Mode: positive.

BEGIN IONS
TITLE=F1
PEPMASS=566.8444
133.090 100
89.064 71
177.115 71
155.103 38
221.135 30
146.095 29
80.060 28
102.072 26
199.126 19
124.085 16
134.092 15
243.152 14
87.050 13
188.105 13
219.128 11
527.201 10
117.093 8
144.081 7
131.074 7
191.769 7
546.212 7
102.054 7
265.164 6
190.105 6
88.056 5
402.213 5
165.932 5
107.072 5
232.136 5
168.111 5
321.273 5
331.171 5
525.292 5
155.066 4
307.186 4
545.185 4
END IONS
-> By mass alone: 144.081 C10H10N+, 102.054 C4H8NO2+. Observed at 4.0 min.

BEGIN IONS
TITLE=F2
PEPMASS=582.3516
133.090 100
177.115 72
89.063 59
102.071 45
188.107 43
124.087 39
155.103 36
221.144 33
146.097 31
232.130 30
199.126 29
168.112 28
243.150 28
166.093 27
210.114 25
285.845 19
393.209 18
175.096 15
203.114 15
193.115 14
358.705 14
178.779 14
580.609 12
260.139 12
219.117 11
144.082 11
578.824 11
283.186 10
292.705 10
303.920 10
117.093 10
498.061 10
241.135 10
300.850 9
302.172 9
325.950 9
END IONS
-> By mass alone: 146.097 C10H12N+, 144.082 C10H10N+. Observed at 4.0 min.

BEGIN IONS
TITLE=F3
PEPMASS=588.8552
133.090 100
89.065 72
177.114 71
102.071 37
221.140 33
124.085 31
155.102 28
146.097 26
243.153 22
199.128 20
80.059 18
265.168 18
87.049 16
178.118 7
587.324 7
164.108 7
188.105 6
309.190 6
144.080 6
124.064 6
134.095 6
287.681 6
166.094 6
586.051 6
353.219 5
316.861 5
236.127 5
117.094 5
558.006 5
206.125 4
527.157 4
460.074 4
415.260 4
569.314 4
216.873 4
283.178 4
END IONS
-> By mass alone: 164.108 C10H14NO+, 146.097 C10H12N+. Observed at 4.0 min.

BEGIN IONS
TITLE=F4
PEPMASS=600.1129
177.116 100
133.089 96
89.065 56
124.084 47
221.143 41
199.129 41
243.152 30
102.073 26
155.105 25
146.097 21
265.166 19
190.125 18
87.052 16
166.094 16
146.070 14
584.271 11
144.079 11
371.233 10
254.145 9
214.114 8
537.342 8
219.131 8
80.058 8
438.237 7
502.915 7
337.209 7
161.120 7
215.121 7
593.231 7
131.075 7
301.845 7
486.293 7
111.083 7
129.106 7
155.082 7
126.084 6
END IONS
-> By mass alone: 146.097 C10H12N+. Observed at 4.0 min.

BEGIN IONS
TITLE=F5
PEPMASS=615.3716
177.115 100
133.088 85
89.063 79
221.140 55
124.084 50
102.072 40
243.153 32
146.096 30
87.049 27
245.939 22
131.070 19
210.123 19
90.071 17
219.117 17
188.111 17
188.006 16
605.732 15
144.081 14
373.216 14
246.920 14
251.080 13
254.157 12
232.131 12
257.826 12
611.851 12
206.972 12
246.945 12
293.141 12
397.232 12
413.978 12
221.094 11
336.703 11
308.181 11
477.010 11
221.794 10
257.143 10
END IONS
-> Composition C32H55O11+; not identified further. This scan alone may not settle the call. Some main peaks are unassigned, so the spectrum may be mixed. Observed at 4.1 min.

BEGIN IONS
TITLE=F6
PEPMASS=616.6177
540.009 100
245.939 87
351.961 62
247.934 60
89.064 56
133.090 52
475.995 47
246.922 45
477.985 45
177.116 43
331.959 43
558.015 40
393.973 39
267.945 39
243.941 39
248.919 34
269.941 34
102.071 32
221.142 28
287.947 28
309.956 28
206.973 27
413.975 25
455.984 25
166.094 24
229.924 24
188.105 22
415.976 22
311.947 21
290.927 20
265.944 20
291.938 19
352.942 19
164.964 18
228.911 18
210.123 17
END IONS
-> Reads as inorganic or metal-containing ion. Observed at 4.1 min.

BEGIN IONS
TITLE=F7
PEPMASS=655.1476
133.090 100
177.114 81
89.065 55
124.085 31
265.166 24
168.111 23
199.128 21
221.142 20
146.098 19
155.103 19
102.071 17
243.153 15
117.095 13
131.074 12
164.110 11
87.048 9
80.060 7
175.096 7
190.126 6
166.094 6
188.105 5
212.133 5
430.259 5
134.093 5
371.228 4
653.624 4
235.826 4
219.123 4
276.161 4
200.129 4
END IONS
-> No confident match or formula. Observed at 4.1 min.

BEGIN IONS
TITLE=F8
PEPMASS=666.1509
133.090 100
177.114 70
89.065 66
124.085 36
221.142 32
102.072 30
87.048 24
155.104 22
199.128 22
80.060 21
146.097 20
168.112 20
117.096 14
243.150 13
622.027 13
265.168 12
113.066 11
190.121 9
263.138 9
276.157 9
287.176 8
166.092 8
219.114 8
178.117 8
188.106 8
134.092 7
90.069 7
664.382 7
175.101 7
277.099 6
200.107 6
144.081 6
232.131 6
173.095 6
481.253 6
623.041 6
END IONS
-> By mass alone: 146.097 C10H12N+, 144.081 C10H10N+. Observed at 4.1 min.

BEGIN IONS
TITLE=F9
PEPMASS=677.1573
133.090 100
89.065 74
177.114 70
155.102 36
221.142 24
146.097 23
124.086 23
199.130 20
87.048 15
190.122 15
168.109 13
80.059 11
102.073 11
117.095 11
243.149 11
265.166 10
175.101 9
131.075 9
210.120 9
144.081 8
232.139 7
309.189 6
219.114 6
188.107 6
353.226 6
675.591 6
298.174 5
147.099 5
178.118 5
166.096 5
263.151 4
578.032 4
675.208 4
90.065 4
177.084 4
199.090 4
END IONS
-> By mass alone: 146.097 C10H12N+, 144.081 C10H10N+. Observed at 4.1 min.

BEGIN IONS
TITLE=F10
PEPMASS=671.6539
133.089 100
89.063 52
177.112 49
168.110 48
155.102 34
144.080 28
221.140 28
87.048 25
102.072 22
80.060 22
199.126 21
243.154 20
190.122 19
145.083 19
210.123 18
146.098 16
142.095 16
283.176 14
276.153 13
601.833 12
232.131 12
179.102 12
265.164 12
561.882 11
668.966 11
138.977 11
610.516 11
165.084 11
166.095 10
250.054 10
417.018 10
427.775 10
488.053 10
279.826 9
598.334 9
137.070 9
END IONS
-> By mass alone: 146.098 C10H12N+, 144.080 C10H10N+. Observed at 4.1 min.

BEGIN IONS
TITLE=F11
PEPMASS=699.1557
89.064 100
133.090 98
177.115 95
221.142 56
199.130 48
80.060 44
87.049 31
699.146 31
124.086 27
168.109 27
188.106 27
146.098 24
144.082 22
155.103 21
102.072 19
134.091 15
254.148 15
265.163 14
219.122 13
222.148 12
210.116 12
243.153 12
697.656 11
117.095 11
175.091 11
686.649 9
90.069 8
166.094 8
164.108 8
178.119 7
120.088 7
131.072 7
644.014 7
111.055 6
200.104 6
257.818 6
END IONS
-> By mass alone: 164.108 C10H14NO+, 146.098 C10H12N+, 144.082 C10H10N+, 111.055 C5H7N2O+. Observed at 4.1 min.

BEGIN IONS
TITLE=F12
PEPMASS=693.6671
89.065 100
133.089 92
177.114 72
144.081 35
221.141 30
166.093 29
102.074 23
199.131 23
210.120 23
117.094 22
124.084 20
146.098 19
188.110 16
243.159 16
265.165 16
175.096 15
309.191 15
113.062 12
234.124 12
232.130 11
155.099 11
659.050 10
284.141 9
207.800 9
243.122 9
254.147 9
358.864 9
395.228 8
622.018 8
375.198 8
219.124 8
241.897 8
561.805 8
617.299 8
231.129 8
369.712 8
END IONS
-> By mass alone: 146.098 C10H12N+, 144.081 C10H10N+. Observed at 4.1 min.

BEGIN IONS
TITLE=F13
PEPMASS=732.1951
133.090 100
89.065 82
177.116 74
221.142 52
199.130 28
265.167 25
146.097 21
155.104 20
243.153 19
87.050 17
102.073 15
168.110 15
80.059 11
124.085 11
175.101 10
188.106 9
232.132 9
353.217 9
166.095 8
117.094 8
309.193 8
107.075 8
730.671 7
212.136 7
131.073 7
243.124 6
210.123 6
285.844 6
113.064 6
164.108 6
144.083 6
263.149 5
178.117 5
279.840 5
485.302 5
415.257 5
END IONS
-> Tentative composition C37H34NO15+. This scan alone may not settle the call. Some main peaks are unassigned, so the spectrum may be mixed. Observed at 4.2 min.

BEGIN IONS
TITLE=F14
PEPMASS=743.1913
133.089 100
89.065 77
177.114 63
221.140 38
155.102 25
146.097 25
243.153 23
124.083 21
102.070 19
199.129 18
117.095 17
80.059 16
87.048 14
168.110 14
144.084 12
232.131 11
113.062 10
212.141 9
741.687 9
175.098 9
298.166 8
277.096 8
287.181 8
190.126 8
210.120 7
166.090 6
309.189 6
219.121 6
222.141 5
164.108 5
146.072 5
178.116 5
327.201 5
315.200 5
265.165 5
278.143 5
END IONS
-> By mass alone: 164.108 C10H14NO+, 146.097 C10H12N+. Observed at 4.2 min.

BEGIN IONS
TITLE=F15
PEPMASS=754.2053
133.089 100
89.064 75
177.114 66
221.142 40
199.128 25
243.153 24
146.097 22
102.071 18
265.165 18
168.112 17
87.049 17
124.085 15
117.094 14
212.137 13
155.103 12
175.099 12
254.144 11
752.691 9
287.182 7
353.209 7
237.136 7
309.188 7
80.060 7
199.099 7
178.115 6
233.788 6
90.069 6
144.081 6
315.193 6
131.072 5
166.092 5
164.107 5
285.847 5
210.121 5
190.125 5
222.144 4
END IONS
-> By mass alone: 146.097 C10H12N+, 144.081 C10H10N+. Observed at 4.2 min.

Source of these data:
Organism: Homo sapiens
Mass spectrometer: impact
Method: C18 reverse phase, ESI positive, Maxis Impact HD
Time: day 6
Material: feces
Clinical group: healthy
Extract: ethanol-water (9:1)
Project: Malawi Legume Study
